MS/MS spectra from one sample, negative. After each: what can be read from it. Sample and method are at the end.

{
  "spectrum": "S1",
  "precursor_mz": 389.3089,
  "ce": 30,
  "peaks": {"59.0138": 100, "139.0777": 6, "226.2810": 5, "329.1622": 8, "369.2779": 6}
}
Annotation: Ranked ion formulas (unconfirmed): C22H45O3S- (50% of fragment height). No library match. The spectrum may be mixed. Retention 5.5 min.

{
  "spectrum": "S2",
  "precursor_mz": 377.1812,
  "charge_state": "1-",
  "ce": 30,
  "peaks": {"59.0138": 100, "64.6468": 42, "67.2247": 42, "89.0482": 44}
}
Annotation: The ion is C17H29O9-. A better scan would help confirm this. Some main peaks are unassigned, so the spectrum may be mixed. The spectrum may be mixed. Retention 5.5 min.

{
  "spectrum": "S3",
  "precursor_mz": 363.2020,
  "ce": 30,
  "peaks": {"56.9929": 25, "57.0346": [38, "C3H5O-"], "59.0139": [100, "C2H3O2-"], "59.0234": 28, "113.0607": [35, "C6H9O2-"], "162.8917": 25}
}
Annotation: Best ion formula, uncertain: C17H31O8-. The spectrum may be mixed. Retention 5.5 min.

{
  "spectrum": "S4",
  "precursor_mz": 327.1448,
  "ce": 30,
  "peaks": {"59.0136": [81, "C2H3O2-"], "87.0091": [100, "C3H3O3-"], "111.0459": [66, "C6H7O2-"], "113.0606": [81, "C6H9O2-"], "114.0241": 54, "267.9829": 60}
}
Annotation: Best ion formula, uncertain: C16H23O7-. A better scan would help confirm this. The spectrum may be mixed. Retention 5.5 min.

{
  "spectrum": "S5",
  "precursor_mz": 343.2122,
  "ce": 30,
  "peaks": {"59.0140": [100, "C2H3O2-"], "97.0659": [32, "C6H9O-"], "283.2675": 57, "288.5037": 23}
}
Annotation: The ion is C18H31O6-. The spectrum may be mixed. Retention 5.5 min.

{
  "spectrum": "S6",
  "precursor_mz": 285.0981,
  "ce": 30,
  "peaks": {"59.0140": [100, "C2H3O2-"], "86.9845": 42, "87.0088": [70, "C3H3O3-"], "121.0295": [68, "C7H5O2-"], "267.1982": 45}
}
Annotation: Best ion formula, uncertain: C13H17O7-. The spectrum may be mixed. Retention 5.5 min.

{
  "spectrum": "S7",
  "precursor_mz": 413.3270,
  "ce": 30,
  "peaks": {"59.0139": [60, "C2H3O2-"], "75.0084": [100, "C2H3O3-"], "134.0871": 22, "189.0891": 27, "267.9597": 20, "337.3097": 64}
}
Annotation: Best ion formula, uncertain: C24H45O5-. The spectrum may be mixed. Retention 5.5 min.

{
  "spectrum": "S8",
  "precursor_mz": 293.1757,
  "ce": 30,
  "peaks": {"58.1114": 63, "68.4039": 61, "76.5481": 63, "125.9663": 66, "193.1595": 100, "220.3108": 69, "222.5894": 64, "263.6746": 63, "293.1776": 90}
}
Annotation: The ion is C17H25O4-. A better scan would help confirm this. Some main peaks are unassigned, so the spectrum may be mixed. The spectrum may be mixed. Retention 5.5 min.

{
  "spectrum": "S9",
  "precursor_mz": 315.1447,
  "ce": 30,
  "peaks": {"58.9037": 15, "59.0138": [100, "C2H3O2-"], "87.0090": [26, "C3H3O3-"], "99.0458": [15, "C5H7O2-"], "160.1682": 13, "242.1223": 16, "255.2368": 14, "257.7300": 16, "315.1429": [35, "C15H23O7- precursor"]}
}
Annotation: Best ion formula, uncertain: C15H23O7-. A better scan would help confirm this. Retention 5.5 min.

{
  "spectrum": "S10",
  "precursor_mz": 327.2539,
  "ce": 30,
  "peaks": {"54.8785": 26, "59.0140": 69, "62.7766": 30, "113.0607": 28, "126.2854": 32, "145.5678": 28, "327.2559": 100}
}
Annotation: The ion is C19H35O4-. The spectrum may be mixed. Retention 5.5 min.

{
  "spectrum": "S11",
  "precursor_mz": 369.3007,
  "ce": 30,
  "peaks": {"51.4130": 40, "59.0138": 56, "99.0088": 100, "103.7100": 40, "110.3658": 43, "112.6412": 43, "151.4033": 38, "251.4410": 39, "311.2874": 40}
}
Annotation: The ion is C22H41O4-. Some main peaks are unassigned, so the spectrum may be mixed. The spectrum may be mixed. Retention 5.5 min.

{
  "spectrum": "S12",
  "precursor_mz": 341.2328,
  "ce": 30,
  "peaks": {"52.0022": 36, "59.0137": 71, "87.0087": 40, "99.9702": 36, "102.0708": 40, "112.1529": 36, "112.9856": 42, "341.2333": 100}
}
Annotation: Best ion formula, uncertain: C19H33O5-. The spectrum may be mixed. Retention 5.5 min.

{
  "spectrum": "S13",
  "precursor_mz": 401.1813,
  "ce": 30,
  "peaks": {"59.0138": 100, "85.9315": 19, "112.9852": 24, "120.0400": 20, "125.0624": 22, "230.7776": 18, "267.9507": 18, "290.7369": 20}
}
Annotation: Best ion formula, uncertain: C19H29O9-. A better scan would help confirm this. Some main peaks are unassigned, so the spectrum may be mixed. The spectrum may be mixed. Retention 5.5 min.

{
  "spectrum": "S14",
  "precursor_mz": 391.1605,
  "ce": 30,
  "peaks": {"57.0347": [24, "C3H5O-"], "59.0138": [100, "C2H3O2-"], "87.0088": [21, "C3H3O3-"], "94.9104": 18, "263.2986": 19, "329.0561": 20, "378.9998": 18}
}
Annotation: Best ion formula, uncertain: C17H27O10-. The spectrum may be mixed. Retention 5.5 min.

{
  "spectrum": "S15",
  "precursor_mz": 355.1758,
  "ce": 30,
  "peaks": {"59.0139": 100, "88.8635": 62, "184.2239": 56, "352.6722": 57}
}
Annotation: Best ion formula, uncertain: C18H27O7-. A better scan would help confirm this. The spectrum may be mixed. Retention 5.5 min.

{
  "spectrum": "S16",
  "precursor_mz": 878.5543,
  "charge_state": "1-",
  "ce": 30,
  "peaks": {"279.2343": 79, "281.2495": [100, "C18H33O2-"], "315.1974": [60, "C20H27O3-"], "329.2125": [32, "C21H29O3-"], "447.8255": 24, "792.8685": 27}
}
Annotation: Best ion formula, uncertain: C48H81NO11P-. Retention 5.5 min.

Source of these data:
Sample origin: Caenorhabditis elegans
Acquired on: Thermo Orbitrap ID-X Tribrid
Study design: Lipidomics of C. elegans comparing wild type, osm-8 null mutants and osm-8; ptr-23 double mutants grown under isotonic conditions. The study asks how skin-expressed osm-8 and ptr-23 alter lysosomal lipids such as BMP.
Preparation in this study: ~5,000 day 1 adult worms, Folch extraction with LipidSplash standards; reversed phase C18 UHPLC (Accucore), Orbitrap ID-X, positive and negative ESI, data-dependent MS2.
Sample metadata: genotype: osm-8(dr170) mutant; medium: NGM plates with OP50, 51 mM NaCl; method: negative mode lipidomics, C18; time: day 1 adult; material: whole worms (day 1 adults)
Data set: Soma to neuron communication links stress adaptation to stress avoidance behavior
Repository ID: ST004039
